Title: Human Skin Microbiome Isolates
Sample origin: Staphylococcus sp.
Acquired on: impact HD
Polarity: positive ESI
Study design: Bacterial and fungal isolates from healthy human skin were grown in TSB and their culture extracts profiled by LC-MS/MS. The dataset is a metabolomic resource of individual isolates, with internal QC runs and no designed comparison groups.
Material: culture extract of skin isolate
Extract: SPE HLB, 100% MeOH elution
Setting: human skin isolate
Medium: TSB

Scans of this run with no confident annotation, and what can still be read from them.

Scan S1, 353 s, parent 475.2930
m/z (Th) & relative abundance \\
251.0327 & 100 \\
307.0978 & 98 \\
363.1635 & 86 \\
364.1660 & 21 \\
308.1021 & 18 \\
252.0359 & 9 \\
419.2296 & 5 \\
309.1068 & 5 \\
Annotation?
Tentative composition C26H35N8O+. Another ion of the same compound would help confirm this. Some main peaks are unassigned, so the spectrum may be mixed.

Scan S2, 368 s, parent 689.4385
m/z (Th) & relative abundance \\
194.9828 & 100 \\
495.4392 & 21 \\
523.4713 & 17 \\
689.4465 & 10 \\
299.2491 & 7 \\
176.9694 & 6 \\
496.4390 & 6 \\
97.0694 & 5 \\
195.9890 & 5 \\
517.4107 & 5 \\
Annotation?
Composition C34H67NaO10P+; not identified further. Another ion of the same compound would help confirm this.

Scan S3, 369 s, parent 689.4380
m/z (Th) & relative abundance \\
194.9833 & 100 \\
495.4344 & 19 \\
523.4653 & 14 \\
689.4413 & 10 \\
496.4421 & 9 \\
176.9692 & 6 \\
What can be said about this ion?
Tentative composition C34H67NaO10P+.

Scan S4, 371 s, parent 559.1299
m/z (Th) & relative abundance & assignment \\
559.1296 & 100 & C26H25ClN6NaO3S+ (precursor) \\
223.0468 & 5 & C6H9ClN6Na+ \\
225.0309 & 3 &  \\
263.1248 & 3 &  \\
171.0437 & 2 &  \\
Annotation?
Tentative composition C26H25ClN6NaO3S+. A better scan would help confirm this.
Chance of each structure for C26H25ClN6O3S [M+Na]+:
N#CCCN(C1CCCC1)S(=O)(=O)c1ccc(Nc2ncc3c(n2)-c2ccc(Cl)cc2NC(=O)C3)cc1, p=0.08
[C-]#[N+]CCN(C1CCCC1)S(=O)(=O)c1ccc(Nc2ncc3c(n2)-c2ccc(Cl)cc2NC(=O)C3)cc1, p=0.03
something else, p=0.89

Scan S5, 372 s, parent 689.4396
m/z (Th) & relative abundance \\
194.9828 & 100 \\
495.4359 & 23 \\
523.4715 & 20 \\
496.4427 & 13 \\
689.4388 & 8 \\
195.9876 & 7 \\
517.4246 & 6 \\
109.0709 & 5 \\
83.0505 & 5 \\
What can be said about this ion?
Tentative composition C34H67NaO10P+. Another ion of the same compound would help confirm this.

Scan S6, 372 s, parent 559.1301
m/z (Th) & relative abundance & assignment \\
559.1301 & 100 & C26H25ClN6NaO3S+ (precursor) \\
223.0469 & 6 &  \\
357.0605 & 5 &  \\
225.0410 & 4 &  \\
301.0453 & 3 &  \\
355.0583 & 3 &  \\
299.0471 & 2 &  \\
227.0251 & 2 &  \\
268.9818 & 2 &  \\
300.0479 & 2 & C19H10NOS+ \\
287.0002 & 2 &  \\
284.9946 & 2 &  \\
360.1883 & 2 &  \\
263.1212 & 1 & C14H19N2OS+ \\
Best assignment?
Tentative composition C26H25ClN6NaO3S+. A better scan would help confirm this.
Chance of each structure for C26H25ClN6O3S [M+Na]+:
N#CCCN(C1CCCC1)S(=O)(=O)c1ccc(Nc2ncc3c(n2)-c2ccc(Cl)cc2NC(=O)C3)cc1, p=0.08
[C-]#[N+]CCN(C1CCCC1)S(=O)(=O)c1ccc(Nc2ncc3c(n2)-c2ccc(Cl)cc2NC(=O)C3)cc1, p=0.03
something else, p=0.89

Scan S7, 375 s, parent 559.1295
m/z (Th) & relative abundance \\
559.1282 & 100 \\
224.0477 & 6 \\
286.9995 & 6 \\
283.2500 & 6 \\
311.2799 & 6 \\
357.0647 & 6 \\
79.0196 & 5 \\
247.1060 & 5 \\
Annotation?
Tentative composition C26H25ClN6NaO3S+. A better scan would help confirm this.
Chance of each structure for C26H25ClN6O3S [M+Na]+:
N#CCCN(C1CCCC1)S(=O)(=O)c1ccc(Nc2ncc3c(n2)-c2ccc(Cl)cc2NC(=O)C3)cc1, p=0.08
[C-]#[N+]CCN(C1CCCC1)S(=O)(=O)c1ccc(Nc2ncc3c(n2)-c2ccc(Cl)cc2NC(=O)C3)cc1, p=0.03
something else, p=0.89

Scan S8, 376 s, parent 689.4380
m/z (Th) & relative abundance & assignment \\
194.9832 & 100 &  \\
523.4703 & 22 &  \\
495.4397 & 18 &  \\
689.4359 & 12 & C34H67NaO10P+ (precursor) \\
496.4390 & 9 &  \\
517.4212 & 7 & C31H58NaO4+ \\
299.2479 & 7 &  \\
97.0702 & 4 &  \\
What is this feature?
Tentative composition C34H67NaO10P+.

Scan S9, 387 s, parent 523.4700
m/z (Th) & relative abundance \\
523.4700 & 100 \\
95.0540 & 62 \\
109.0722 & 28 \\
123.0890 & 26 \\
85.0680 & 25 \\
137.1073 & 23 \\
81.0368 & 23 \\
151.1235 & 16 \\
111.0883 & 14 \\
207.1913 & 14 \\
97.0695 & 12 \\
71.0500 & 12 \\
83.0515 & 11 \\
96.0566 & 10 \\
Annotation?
By mass alone: 151.1235 C9H15N2+, 137.1073 C8H13N2+. No confident formula. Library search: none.

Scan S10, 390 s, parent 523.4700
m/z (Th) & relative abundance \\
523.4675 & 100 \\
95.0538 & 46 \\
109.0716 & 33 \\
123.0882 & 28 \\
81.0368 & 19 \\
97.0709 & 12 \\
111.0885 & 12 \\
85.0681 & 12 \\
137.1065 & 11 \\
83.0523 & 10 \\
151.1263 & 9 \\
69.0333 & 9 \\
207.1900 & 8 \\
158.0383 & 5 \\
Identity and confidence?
By mass alone: 69.0333 C4H5O+. No confident formula. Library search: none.

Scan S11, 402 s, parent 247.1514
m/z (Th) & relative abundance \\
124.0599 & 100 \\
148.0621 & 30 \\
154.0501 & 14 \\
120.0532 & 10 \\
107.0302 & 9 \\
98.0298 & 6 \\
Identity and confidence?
No confident formula. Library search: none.

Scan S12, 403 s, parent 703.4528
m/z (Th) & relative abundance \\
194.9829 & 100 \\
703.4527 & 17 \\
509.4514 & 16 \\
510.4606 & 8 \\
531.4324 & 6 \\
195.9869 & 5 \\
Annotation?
Tentative composition C35H69NaO10P+. Another ion of the same compound would help confirm this.

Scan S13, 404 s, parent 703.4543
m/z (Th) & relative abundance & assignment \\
194.9832 & 100 &  \\
509.4522 & 20 & C30H62NaO4+ \\
703.4504 & 14 & C35H69NaO10P+ (precursor) \\
510.4553 & 7 &  \\
195.9866 & 6 &  \\
Which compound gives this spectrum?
Tentative composition C35H69NaO10P+.

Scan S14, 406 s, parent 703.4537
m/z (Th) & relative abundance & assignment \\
194.9832 & 100 &  \\
509.4533 & 20 & C30H62NaO4+ \\
703.4542 & 13 & C35H69NaO10P+ (precursor) \\
510.4582 & 6 &  \\
195.9859 & 4 &  \\
Which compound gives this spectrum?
Tentative composition C35H69NaO10P+.

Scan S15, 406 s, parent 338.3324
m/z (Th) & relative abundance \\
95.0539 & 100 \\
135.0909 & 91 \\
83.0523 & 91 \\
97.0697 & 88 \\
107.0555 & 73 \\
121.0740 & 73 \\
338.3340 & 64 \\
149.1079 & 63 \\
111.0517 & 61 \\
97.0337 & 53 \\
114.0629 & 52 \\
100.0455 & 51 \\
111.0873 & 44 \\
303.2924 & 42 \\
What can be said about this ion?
No confident formula. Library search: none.

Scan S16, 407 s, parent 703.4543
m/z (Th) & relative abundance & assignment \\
194.9834 & 100 &  \\
509.4536 & 17 & C30H62NaO4+ \\
703.4530 & 13 & C35H69NaO10P+ (precursor) \\
510.4598 & 5 &  \\
531.4349 & 4 &  \\
195.9879 & 4 &  \\
Annotation?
Tentative composition C35H69NaO10P+.

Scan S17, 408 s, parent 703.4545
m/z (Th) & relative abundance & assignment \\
194.9835 & 100 &  \\
509.4525 & 18 & C30H62NaO4+ \\
703.4548 & 13 & C35H69NaO10P+ (precursor) \\
510.4600 & 5 &  \\
531.4383 & 4 & C32H60NaO4+ \\
What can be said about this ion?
Tentative composition C35H69NaO10P+.

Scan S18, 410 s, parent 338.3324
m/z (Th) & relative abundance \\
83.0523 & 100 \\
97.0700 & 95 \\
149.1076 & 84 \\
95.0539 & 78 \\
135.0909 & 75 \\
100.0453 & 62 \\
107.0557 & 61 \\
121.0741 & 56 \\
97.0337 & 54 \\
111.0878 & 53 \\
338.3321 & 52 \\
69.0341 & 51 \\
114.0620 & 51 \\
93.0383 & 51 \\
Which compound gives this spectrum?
No confident formula. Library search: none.

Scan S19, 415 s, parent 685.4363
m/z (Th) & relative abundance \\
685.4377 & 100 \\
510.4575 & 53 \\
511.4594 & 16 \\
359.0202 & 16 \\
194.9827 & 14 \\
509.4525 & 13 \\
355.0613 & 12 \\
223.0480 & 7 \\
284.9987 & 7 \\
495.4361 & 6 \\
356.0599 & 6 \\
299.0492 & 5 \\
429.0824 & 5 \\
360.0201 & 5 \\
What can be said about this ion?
Composition C42H63NaO4P+; not identified further. Another ion of the same compound would help confirm this.

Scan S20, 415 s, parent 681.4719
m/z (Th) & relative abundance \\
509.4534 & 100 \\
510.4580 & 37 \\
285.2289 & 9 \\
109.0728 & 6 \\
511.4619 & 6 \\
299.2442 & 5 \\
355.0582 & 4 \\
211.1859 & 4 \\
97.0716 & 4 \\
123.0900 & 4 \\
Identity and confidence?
Composition C35H70O10P+; not identified further.

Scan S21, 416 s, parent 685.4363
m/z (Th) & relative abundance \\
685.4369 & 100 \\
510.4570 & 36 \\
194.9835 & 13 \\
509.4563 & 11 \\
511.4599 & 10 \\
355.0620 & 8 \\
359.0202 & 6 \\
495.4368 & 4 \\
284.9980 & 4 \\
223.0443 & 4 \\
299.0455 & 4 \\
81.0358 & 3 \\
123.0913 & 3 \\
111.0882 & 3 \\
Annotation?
Tentative composition C42H63NaO4P+. Another ion of the same compound would help confirm this.

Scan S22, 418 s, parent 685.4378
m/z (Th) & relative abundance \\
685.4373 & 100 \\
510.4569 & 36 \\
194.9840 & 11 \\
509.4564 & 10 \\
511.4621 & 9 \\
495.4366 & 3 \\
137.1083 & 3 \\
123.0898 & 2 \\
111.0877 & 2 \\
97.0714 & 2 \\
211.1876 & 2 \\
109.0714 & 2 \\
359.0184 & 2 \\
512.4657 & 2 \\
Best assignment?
Composition C42H63NaO4P+; not identified further. Another ion of the same compound would help confirm this.

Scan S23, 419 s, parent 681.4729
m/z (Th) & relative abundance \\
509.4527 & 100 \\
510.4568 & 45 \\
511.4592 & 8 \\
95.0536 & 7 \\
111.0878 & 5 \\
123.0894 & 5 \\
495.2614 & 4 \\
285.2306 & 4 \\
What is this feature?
Composition C35H70O10P+; not identified further.

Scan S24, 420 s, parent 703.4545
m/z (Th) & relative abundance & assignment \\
194.9833 & 100 &  \\
509.4528 & 18 & C30H62NaO4+ \\
703.4557 & 14 & C35H69NaO10P+ (precursor) \\
510.4586 & 7 &  \\
Annotation?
Tentative composition C35H69NaO10P+.

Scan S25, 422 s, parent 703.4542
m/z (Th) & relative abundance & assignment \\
194.9834 & 100 &  \\
509.4545 & 19 & C30H62NaO4+ \\
703.4555 & 12 & C35H69NaO10P+ (precursor) \\
510.4567 & 8 &  \\
What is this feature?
Tentative composition C35H69NaO10P+.

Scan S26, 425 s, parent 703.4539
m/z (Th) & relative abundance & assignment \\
194.9832 & 100 &  \\
509.4537 & 17 & C30H62NaO4+ \\
703.4547 & 12 & C35H69NaO10P+ (precursor) \\
510.4550 & 7 &  \\
What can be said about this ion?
Tentative composition C35H69NaO10P+.

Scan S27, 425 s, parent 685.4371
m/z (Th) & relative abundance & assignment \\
685.4384 & 100 & C37H67O7P2+ (precursor) \\
510.4574 & 18 &  \\
509.4549 & 4 & C32H61O4+ \\
511.4612 & 4 &  \\
194.9839 & 2 &  \\
109.0710 & 1 &  \\
495.4431 & 1 &  \\
137.1080 & 1 &  \\
299.2462 & 1 &  \\
85.0682 & 1 &  \\
81.0358 & 1 &  \\
What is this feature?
Tentative composition C37H67O7P2+. A better scan would help confirm this.

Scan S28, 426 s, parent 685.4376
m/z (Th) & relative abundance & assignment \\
685.4370 & 100 & C37H67O7P2+ (precursor) \\
510.4574 & 15 &  \\
511.4608 & 5 &  \\
509.4539 & 4 &  \\
194.9830 & 2 &  \\
137.1057 & 2 &  \\
495.4415 & 1 & C31H59O4+ \\
299.2482 & 1 &  \\
97.0705 & 1 &  \\
300.2501 & 1 &  \\
286.2363 & 1 &  \\
285.2325 & 1 &  \\
123.0897 & 1 &  \\
81.0370 & 1 &  \\
Which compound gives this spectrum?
Tentative composition C37H67O7P2+. A better scan would help confirm this.

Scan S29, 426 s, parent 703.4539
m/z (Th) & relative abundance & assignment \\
194.9833 & 100 &  \\
509.4536 & 16 & C30H62NaO4+ \\
703.4536 & 13 & C35H69NaO10P+ (precursor) \\
510.4568 & 8 &  \\
Annotation?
Tentative composition C35H69NaO10P+.
